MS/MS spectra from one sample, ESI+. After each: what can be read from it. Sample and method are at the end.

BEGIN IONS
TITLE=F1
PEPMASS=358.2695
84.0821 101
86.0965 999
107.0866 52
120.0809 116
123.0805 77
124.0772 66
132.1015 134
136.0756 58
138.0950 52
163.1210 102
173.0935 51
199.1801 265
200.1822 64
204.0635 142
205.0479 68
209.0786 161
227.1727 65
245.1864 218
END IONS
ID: Main product ions: 245.1864 C12H25N2O3+, 199.1801 C11H23N2O+, 132.1015 C6H14NO2+, 86.0965 C5H12N+. C18H36N3O4+; most likely C18H35N3O4 as [M+H]+. No structure assigned. (p = 0.76). tR 4.0 min.
Ranked candidates for C18H35N3O4 [M+H]+: Leu-leu-leu, CC(C)CC(N)C(=O)NC(CC(C)C)C(=O)NC(CC(C)C)C(=O)O, p=23% | Ile-Ile-Ile, CCC(C)C(N)C(=O)NC(C(=O)NC(C(=O)O)C(C)CC)C(C)CC, p=7% | Leu-Ile-Leu, CCC(C)C(NC(=O)C(N)CC(C)C)C(=O)NC(CC(C)C)C(=O)O, p=6% | Leu-Leu-Ile, CCC(C)C(NC(=O)C(CC(C)C)NC(=O)C(N)CC(C)C)C(=O)O, p=5% | Leu-Ile-Ile, CCC(C)C(NC(=O)C(NC(=O)C(N)CC(C)C)C(C)CC)C(=O)O, p=5% | other, p=54%

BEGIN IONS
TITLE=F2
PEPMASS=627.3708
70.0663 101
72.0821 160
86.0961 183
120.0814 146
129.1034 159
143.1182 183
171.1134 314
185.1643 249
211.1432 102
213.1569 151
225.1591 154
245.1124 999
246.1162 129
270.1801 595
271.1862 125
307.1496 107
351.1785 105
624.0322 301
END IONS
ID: By mass alone: 120.0814 C8H10N+, 86.0961 C5H12N+, 70.0663 C4H8N+. No formula scored well. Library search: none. tR 3.9 min.

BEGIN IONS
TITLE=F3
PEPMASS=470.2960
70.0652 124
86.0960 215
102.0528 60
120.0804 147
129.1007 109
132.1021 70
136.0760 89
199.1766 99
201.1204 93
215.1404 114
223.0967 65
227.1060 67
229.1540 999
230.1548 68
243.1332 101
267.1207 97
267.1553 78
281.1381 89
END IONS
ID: Main product ions: 243.1332 C11H19N2O4+, 229.1540 C11H21N2O3+, 215.1404 C10H19N2O3+, 120.0804 C8H10N+, 86.0960 C5H12N+, 70.0652 C4H8N+. Tentative composition C22H40N5O6+. (p = 0.52). tR 4.0 min.
Ranked candidates for C22H39N5O6 [M+H]+: Gln-Leu-Leu-Pro, CC(C)CC(NC(=O)C(N)CCC(N)=O)C(=O)NC(CC(C)C)C(=O)N1CCCC1C(=O)O, p=8% | CCC(C)C(NC(=O)C1CCCN1C(=O)C(CCC(N)=O)NC(=O)C(N)CC(C)C)C(=O)O, p=7% | other, p=85%

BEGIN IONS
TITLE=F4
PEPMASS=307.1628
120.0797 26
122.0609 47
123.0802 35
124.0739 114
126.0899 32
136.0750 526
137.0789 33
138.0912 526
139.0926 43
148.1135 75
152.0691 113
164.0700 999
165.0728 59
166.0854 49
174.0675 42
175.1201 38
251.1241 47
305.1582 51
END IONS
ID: Tentative composition C16H23N2O4+. A better scan would help confirm this. (p = 0.63). tR 3.9 min.

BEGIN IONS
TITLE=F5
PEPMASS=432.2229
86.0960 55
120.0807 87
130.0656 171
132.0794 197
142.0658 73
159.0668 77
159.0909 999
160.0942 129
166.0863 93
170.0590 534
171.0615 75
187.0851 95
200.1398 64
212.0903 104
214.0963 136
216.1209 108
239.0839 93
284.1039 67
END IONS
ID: Tentative composition C21H30N5O5+. A better scan would help confirm this. (p = 0.64). tR 3.9 min.

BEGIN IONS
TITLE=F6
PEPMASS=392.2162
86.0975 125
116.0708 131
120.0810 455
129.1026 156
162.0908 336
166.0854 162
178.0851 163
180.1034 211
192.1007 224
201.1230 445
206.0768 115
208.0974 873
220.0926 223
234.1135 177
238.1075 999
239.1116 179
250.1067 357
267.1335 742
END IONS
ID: By mass alone: 120.0810 C8H10N+, 116.0708 C5H10NO2+, 86.0975 C5H12N+. No formula scored well. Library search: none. tR 3.9 min.

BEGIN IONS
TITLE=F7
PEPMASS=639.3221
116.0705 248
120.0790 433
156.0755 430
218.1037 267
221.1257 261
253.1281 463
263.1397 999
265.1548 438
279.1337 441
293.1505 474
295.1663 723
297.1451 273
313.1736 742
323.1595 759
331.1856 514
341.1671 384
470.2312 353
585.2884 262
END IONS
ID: Losses from the precursor: 3 H2O to 585.2884. Main product ions: 323.1595 C16H23N2O5+, 295.1663 C15H23N2O4+, 263.1397 C14H19N2O3+. Tentative composition C30H47N4O11+. (p = 0.64). tR 3.8 min.
Ranked candidates for C30H46N4O11 [M+H]+: CC(C)CC(NC(=O)C(NCC(=O)C(O)C(O)C(O)CO)C(C)O)C(=O)NC(Cc1ccccc1)C(=O)N1CCCC1C(=O)O (in silico), p=14% | other, p=86%

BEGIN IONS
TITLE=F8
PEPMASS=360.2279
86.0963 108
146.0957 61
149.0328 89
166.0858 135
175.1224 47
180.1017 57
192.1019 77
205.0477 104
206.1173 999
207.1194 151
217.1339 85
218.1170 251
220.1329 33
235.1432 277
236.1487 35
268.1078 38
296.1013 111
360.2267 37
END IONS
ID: Peaks explained: 235.1432 C13H19N2O2+, 218.1170 C13H16NO2+, 217.1339 C13H17N2O+, 206.1173 C12H16NO2+, 166.0858 C9H12NO2+, 86.0963 C5H12N+. Tentative composition C20H30N3O3+. (p = 0.73). tR 4.1 min.

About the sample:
Organism or sample type: Homo sapiens
Instrument: maXis
Preparation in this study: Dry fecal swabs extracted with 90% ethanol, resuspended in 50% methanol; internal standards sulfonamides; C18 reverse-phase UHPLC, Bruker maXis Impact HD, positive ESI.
Material: feces (swab extract)
Extract: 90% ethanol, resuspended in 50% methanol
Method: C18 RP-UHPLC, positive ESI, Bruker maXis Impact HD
Study: feeding study
Tags: human, fecal, swab wash test
